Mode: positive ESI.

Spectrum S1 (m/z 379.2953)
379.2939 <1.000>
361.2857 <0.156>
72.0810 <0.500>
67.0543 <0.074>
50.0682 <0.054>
Tentative composition C22H39N2O3+. This scan alone may not settle the call. Estimated probability 0.78. Elutes at 4.5 min.
Fragment ions: 67.0543: C5H7+; 72.0810: C4H10N+; 361.2857: C22H37N2O2+ loss of H2O; 379.2939: C22H39N2O3+ precursor

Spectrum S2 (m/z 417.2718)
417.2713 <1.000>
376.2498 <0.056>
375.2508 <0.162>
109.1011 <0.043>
Tentative composition C22H38N2NaO4+. Estimated probability 0.59. Elutes at 4.5 min.
Fragment ions: 109.1011: C8H13+; 375.2508: C21H36NaO4+ loss of CH2N2; 417.2713: C22H38N2NaO4+ precursor

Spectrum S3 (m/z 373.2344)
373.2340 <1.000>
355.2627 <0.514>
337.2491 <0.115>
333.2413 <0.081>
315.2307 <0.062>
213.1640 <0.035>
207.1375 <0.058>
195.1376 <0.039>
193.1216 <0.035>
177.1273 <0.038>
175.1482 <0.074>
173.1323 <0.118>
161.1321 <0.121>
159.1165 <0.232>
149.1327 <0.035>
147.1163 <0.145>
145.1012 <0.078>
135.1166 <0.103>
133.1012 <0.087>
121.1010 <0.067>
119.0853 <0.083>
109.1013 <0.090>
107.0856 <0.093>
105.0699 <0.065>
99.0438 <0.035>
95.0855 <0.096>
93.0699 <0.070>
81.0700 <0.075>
Tentative composition C21H34NaO4+. Estimated probability 0.50. Elutes at 4.5 min.
Fragment ions: 81.0700: C6H9+; 93.0699: C7H9+; 95.0855: C7H11+; 99.0438: C5H7O2+; 105.0699: C8H9+; 107.0856: C8H11+; 109.1013: C8H13+; 119.0853: C9H11+; 121.1010: C9H13+; 133.1012: C10H13+; 135.1166: C10H15+; 145.1012: C11H13+; 147.1163: C11H15+; 149.1327: C11H17+; 159.1165: C12H15+; 161.1321: C12H17+; 173.1323: C13H17+; 175.1482: C13H19+; 177.1273: C12H17O+; 193.1216: C12H17O2+; 195.1376: C12H19O2+; 207.1375: C13H19O2+; 213.1640: C16H21+; 315.2307: C21H31O2+ loss of H3NaO2; 333.2413: C21H33O3+ loss of HNaO; 373.2340: C21H34NaO4+ precursor
Ranked candidates for C21H34O4 [M+Na]+: Tetrahydrocorticosterone, CC12CC(O)C3C(CCC4CC(O)CCC43C)C1CCC2C(=O)CO (0.38); other (0.62)

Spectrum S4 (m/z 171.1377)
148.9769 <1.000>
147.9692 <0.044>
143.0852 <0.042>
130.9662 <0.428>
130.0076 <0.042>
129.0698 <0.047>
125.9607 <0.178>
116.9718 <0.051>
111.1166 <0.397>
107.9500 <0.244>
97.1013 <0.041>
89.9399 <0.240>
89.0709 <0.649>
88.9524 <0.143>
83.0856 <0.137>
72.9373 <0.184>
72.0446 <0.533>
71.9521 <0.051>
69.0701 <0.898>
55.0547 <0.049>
The ion is C10H19O2+. Much of the strong signal is not assigned to this ion. Elutes at 4.5 min.

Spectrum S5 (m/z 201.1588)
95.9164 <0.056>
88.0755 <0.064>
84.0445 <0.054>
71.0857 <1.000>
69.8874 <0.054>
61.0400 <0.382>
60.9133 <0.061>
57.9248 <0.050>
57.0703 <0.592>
Ion C10H21N2O2+, likely [M+H]+ of C10H20N2O2; structure open. Estimated probability 0.89. Elutes at 4.5 min.
Fragment ions: 57.0703: C4H9+; 71.0857: C5H11+; 84.0445: C4H6NO+; 88.0755: C4H10NO+

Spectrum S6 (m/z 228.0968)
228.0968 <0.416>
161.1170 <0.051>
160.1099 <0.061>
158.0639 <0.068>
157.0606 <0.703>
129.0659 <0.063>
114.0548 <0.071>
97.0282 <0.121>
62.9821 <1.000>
By mass alone: 161.1170 C8H17O3+, 157.0606 C6H9N2O3+, 129.0659 C5H9N2O2+, 114.0548 C5H8NO2+, 97.0282 C5H5O2+. Elutes at 4.5 min.

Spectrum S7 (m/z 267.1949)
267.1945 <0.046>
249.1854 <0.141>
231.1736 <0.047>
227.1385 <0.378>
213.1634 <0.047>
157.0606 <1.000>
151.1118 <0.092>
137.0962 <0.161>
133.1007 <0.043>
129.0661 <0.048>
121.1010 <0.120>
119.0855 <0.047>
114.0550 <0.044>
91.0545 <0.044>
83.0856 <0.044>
Tentative composition C16H27O3+. Much of the strong signal is not assigned to this ion. Elutes at 4.5 min.

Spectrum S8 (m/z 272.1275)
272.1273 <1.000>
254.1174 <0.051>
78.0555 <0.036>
The ion is C16H18NO3+. This scan alone may not settle the call. Estimated probability 0.97. Elutes at 4.5 min.
Fragment ions: 78.0555: C2H8NO2+; 254.1174: C16H16NO2+ loss of H2O; 272.1273: C16H18NO3+ precursor
Ranked candidates for C16H17NO3 [M+H]+: O=C(O)CCC1=C2c3ccccc3CCN2C(=O)CC1 (0.15); CN1CC23c4c5cccc4OC2C(=O)CCC3(O)C1C5 (0.05); Normorphine, Oc1ccc2c3c1OC1C(O)C=CC4C(C2)NCCC341 (0.04); other (0.76)

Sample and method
Organism: Rattus
Mass spectrometer: Q Exactive
Preparation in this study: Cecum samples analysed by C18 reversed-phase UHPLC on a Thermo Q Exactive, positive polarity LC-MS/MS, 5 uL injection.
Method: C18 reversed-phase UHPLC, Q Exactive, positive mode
Material: cecum
Study: SEED - Rat Cecum
